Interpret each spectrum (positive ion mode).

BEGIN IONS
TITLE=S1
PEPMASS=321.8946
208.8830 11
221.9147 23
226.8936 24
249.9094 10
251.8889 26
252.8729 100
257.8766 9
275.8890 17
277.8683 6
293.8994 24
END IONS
Reads as inorganic or metal-containing ion. Energy setting: 25.

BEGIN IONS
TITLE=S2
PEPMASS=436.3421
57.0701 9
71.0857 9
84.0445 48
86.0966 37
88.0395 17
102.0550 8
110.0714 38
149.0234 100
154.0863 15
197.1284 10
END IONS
Best ion formula, uncertain: C26H46NO4+. Likely class: Benzene and substituted derivatives. Energy setting: 50.
Fragment ions: 57.0701 = C4H9+; 71.0857 = C5H11+; 149.0234 = C8H5O3+; 154.0863 = C8H12NO2+

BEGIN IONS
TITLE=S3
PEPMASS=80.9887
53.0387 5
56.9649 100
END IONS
Reads as inorganic or metal-containing ion. Energy setting: 25.

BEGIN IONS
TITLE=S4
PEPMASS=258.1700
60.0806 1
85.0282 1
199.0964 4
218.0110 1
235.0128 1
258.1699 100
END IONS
Best ion formula, uncertain: C13H24NO4+. Energy setting: 10.
Fragment ions: 60.0806 = C3H10N+ (C10H14O4 lost); 85.0282 = C4H5O2+ (C9H19NO2 lost); 199.0964 = C10H15O4+ (C3H9N lost); 258.1699 = precursor

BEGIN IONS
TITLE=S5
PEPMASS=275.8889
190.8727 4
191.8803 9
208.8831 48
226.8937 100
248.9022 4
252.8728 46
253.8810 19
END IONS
Reads as inorganic or metal-containing ion. Energy setting: 25.

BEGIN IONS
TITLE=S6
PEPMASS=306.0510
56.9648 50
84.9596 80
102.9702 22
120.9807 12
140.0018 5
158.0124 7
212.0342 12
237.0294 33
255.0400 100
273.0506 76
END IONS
Reads as calcium adduct ion (CaC12H14N2O5+). Energy setting: 50.

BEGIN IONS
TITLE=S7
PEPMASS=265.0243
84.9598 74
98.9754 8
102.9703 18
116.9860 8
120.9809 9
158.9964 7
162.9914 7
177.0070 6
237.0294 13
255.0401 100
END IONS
Reads as calcium adduct ion (CaC8H9N4O4+). Energy setting: 30.

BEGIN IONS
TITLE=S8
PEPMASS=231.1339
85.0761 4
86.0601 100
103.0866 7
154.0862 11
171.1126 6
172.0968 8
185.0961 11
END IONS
Tentatively 4-(4-acetamidobutanoylamino)butanoic acid, CC(=O)NCCCC(=O)NCCCC(=O)O (C10H18N2O4, [M+H]+). Likely class: Carboxylic acids and derivatives. Energy setting: 25.
Structure candidates for C10H18N2O4 [M+H]+, most likely first: 52% 4-(4-acetamidobutanoylamino)butanoic acid, CC(=O)NCCCC(=O)NCCCC(=O)O; 48% other
Fragment ions: 85.0761 = C4H9N2+ (C6H10O4 lost); 86.0601 = C4H8NO+ (C6H11NO3 lost); 103.0866 = C4H11N2O+ (C6H8O3 lost); 154.0862 = C8H12NO2+ (C2H7NO2 lost); 171.1126 = C8H15N2O2+ (C2H4O2 lost); 172.0968 = C8H14NO3+ (C2H5NO lost)

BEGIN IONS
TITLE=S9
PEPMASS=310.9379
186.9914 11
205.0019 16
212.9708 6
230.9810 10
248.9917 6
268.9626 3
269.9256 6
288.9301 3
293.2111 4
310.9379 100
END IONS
Reads as inorganic or metal-containing ion. Energy setting: 10.

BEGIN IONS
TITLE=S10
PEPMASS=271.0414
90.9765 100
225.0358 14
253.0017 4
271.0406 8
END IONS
Reads as inorganic or metal-containing ion. Energy setting: 10.

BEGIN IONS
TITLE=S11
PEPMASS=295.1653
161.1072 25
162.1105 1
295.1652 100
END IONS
Best ion formula, uncertain: C15H23N2O4+. Energy setting: 30.
Fragment ions: 161.1072 = C10H13N2+ (C5H10O4 lost); 295.1652 = precursor

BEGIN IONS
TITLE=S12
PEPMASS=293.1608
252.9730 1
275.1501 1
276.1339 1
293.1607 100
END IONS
Ion C14H21N4O3+, likely [M+H]+ of C14H20N4O3; structure open. A better scan would help confirm this. Energy setting: 10.
Structure candidates for C14H20N4O3 [M+H]+, most likely first: 31% N=C(N)NCC(O)CCNC(=O)C=Cc1ccc(O)cc1; 15% NC(N)=NCCC(O)CNC(=O)C=Cc1ccc(O)cc1; 54% other
Fragment ions: 275.1501 = C14H19N4O2+ (H2O lost); 276.1339 = C14H18N3O3+ (NH3 lost); 293.1607 = precursor

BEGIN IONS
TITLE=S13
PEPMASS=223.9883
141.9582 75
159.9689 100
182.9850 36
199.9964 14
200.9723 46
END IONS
Reads as inorganic or metal-containing ion. Energy setting: 10.

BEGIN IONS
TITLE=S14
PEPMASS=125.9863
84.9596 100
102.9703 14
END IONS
Reads as calcium adduct ion (CaC3H4NO2+). Energy setting: 10.

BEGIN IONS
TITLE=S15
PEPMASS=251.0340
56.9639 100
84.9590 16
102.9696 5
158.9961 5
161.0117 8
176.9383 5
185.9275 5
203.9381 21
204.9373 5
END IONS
Reads as inorganic or metal-containing ion. Energy setting: 50.

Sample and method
Source given for the study: Homo sapiens
Project: Recurrent unidentified spectra of human plasma (consensus spectra)
